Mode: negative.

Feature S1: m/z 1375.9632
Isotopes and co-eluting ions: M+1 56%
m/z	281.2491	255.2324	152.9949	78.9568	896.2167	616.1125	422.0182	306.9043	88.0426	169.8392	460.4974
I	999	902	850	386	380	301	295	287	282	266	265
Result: Tentative composition C75H141O17P2-. This scan alone may not settle the call. RT = 15.8 min Energy setting: 25.
Fragment ions: 152.9949 C3H6O5P-; 255.2324 C16H31O2-; 281.2491 C18H33O2-; 422.0182 C14H16O11P2-•
Structure candidates for C75H142O17P2 [M-H]-, most likely first: CCCCCCCCC=CCCCCCCCC(=O)OC(COC(=O)CCCCCCCCCCCCCCC)COP(=O)(O)OCC(O)COP(=O)(O)OCC(COC(=O)CCCCCCCCCCCCCC)OC(=O)CCCCCCCC1CC1CCCCCC (8%); CCCCCCCCCCCCCCCC(=O)OCC(COP(=O)(O)OCC(O)COP(=O)(O)OCC(COCCCCCCCC=CCCCCCCC=O)OCCCCCCCCCC=CCCCCCCC=O)OC(=O)CCCCCCCCCCCCCCC (3%); none of these (89%)

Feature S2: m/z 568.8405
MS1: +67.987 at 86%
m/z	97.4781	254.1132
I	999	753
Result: Reads as inorganic or metal-containing ion. This scan alone may not settle the call. RT = 15.8 min Energy setting: 25.

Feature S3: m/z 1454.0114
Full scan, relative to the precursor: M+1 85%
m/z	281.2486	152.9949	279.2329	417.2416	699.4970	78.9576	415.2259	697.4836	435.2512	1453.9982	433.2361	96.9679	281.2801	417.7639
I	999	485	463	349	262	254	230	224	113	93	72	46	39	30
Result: Tentative composition C81H147O17P2-. This scan alone may not settle the call. RT = 15.8 min Energy setting: 25.
Fragment ions: 152.9949 C3H6O5P-; 279.2329 C18H31O2-; 281.2486 C18H33O2-; 415.2259 C21H36O6P-; 417.2416 C21H38O6P-; 433.2361 C21H38O7P-; 435.2512 C21H40O7P-; 1453.9982 precursor

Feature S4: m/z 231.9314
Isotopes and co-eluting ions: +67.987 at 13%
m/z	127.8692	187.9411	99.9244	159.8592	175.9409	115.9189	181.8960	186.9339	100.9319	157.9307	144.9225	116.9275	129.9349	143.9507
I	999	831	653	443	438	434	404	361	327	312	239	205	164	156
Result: Reads as inorganic or metal-containing ion. RT = 15.8 min Energy setting: 25.

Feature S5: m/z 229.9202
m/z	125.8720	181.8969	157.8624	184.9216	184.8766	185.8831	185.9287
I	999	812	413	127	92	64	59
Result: Reads as inorganic or metal-containing ion. RT = 15.8 min Energy setting: 25.

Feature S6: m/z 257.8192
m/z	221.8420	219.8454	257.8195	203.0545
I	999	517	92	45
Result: Reads as inorganic or metal-containing ion. This scan alone may not settle the call. RT = 15.8 min Energy setting: 25.

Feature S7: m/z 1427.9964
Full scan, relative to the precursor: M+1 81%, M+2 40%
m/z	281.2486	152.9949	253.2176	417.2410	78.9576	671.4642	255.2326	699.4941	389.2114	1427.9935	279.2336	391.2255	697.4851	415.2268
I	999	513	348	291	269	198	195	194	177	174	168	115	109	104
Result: Tentatively the lipid CL 70:4 (C79H146O17P2, [M-H]-). This scan alone may not settle the call. RT = 15.8 min Energy setting: 25.
Fragment ions: 152.9949 C3H6O5P-; 253.2176 C16H29O2-; 255.2326 C16H31O2-; 279.2336 C18H31O2-; 281.2486 C18H33O2-; 389.2114 C26H29O3-; 391.2255 C19H36O6P-; 415.2268 C28H31O3-; 417.2410 C21H38O6P-; 1427.9935 precursor

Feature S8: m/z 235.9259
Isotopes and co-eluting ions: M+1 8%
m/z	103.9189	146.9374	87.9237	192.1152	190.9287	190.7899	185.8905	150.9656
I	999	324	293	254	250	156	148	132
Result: Reads as inorganic or metal-containing ion. RT = 15.8 min Energy setting: 25.

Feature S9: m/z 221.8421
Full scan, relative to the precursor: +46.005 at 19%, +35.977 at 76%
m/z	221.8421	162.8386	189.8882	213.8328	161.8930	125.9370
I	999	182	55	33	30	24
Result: Reads as inorganic or metal-containing ion. RT = 15.8 min Energy setting: 25.

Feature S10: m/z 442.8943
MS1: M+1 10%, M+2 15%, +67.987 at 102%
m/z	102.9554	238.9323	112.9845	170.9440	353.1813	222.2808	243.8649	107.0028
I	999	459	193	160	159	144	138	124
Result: Reads as inorganic or metal-containing ion. RT = 15.9 min Energy setting: 25.

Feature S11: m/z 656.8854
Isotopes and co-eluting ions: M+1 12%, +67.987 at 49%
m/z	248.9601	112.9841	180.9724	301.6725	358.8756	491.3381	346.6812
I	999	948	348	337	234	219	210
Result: Reads as inorganic or metal-containing ion. RT = 15.9 min Energy setting: 25.

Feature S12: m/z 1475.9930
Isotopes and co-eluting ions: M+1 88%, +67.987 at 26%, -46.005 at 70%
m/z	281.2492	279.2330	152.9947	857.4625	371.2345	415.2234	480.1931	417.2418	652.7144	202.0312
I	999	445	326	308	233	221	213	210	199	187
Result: Tentative composition C83H145O17P2-. RT = 15.9 min Energy setting: 25.
Fragment ions: 279.2330 C18H31O2-; 281.2492 C18H33O2-; 371.2345 C20H36O4P-; 417.2418 C21H38O6P-; 480.1931 C31H28O5-•

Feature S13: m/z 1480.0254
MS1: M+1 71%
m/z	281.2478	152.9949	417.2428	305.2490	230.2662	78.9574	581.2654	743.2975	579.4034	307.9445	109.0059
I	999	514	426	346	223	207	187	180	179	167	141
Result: Tentative composition C83H149O17P2-. This scan alone may not settle the call. RT = 15.9 min Energy setting: 25.
Fragment ions: 109.0059 C2H6O3P-; 152.9949 C3H6O5P-; 281.2478 C18H33O2-; 305.2490 C20H33O2-; 417.2428 C28H33O3-

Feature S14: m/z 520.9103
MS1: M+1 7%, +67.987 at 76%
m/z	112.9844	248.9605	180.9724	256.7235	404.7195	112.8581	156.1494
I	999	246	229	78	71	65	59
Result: Reads as inorganic or metal-containing ion. RT = 15.9 min Energy setting: 25.

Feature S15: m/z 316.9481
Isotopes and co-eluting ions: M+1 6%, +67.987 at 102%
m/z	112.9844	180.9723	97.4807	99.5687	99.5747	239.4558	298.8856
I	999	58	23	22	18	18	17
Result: Probably not a sample metabolite as such: salt cluster ion, C5H5O10Na4-. This scan alone may not settle the call. RT = 16.0 min Energy setting: 25.

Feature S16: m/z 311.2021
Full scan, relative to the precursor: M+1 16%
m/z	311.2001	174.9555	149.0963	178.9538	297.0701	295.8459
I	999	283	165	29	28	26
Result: Tentative composition C21H27O2-. This scan alone may not settle the call. RT = 16.0 min Energy setting: 25.

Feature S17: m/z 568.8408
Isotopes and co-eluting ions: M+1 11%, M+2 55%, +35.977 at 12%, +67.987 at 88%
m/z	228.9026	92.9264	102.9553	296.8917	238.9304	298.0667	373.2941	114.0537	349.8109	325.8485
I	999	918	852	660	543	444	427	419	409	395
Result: Reads as inorganic or metal-containing ion. RT = 16.0 min Energy setting: 25.

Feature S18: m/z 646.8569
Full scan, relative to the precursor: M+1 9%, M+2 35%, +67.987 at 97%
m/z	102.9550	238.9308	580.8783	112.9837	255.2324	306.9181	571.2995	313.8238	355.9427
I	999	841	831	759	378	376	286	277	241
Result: Reads as inorganic or metal-containing ion. RT = 16.0 min Energy setting: 25.

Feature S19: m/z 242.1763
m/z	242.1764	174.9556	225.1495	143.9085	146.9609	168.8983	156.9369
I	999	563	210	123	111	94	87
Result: Tentative composition C13H24NO3-. The call may need more than this one scan. RT = 16.0 min Energy setting: 25.

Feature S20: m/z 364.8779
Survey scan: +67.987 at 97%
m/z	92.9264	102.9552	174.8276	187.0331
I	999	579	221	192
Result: Reads as inorganic or metal-containing ion. RT = 16.0 min Energy setting: 25.

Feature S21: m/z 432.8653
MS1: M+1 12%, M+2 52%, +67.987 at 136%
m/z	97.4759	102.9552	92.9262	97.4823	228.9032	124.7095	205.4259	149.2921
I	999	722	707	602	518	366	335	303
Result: Reads as inorganic or metal-containing ion. RT = 16.0 min Energy setting: 25.

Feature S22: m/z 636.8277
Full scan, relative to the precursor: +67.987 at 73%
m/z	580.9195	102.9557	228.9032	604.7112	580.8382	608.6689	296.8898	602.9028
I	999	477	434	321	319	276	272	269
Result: Reads as inorganic or metal-containing ion. RT = 16.0 min Energy setting: 25.

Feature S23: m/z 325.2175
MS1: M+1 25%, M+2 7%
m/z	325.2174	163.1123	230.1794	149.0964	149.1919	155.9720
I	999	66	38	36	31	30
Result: Likely formula C22H30O2 ([M-H]-, ion C22H29O2-). RT = 16.0 min Energy setting: 25.
Fragment ions: 149.0964 C10H13O- (loss of C12H16O); 163.1123 C11H15O- (loss of C11H14O); 325.2174 precursor

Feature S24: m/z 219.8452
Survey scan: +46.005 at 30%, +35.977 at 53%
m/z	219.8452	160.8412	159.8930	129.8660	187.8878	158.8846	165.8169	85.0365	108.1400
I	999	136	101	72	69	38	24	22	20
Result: Reads as inorganic or metal-containing ion. RT = 16.1 min Energy setting: 25.

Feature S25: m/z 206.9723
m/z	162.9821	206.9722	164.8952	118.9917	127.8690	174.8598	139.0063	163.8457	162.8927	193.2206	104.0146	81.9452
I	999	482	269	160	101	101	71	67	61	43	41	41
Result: Reads as inorganic or metal-containing ion. RT = 16.1 min Energy setting: 25.

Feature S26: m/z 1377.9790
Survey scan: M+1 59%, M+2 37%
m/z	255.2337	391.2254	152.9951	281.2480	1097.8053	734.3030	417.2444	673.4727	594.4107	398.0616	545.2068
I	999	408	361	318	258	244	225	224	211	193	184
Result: Tentatively the lipid CL 66:1 (C75H144O17P2, [M-H]-). This scan alone may not settle the call. RT = 16.1 min Energy setting: 25.
Fragment ions: 152.9951 C3H6O5P-; 255.2337 C16H31O2-; 281.2480 C18H33O2-; 391.2254 C19H36O6P-; 398.0616 C13H19O12P-•; 417.2444 C28H33O3-

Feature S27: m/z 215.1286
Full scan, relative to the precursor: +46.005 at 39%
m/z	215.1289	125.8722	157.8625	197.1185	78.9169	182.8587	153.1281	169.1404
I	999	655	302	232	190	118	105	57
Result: Tentative composition C11H19O4-. This scan alone may not settle the call. RT = 16.1 min Energy setting: 25.

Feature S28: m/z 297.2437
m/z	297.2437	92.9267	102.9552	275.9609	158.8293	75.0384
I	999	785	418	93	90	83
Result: Tentative composition C18H33O3-. Much of the strong signal is not assigned to this ion. The spectrum may be mixed. RT = 16.2 min Energy setting: 25.

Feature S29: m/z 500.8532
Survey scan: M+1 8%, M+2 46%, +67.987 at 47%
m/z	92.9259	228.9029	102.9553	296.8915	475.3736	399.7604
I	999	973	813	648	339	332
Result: Reads as inorganic or metal-containing ion. RT = 16.2 min Energy setting: 25.

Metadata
Organism: Homo sapiens
MS platform: Thermo Q Exactive Orbitrap
Preparation in this study: Cell pellets extracted with methanol-chloroform, organic phase dried and reconstituted in 50% isopropanol/acetonitrile; reversed-phase C18 UPLC (CSH), Q Exactive Orbitrap, DDA, positive and negative modes.
Run details: material: renal cancer cells; method: negative ion mode; extract: methanol-chloroform lipid extraction; genotype: STBD1 knockdown (shSTBD1); medium: DMEM with 10% fetal bovine serum; strain: RCC4
Dataset: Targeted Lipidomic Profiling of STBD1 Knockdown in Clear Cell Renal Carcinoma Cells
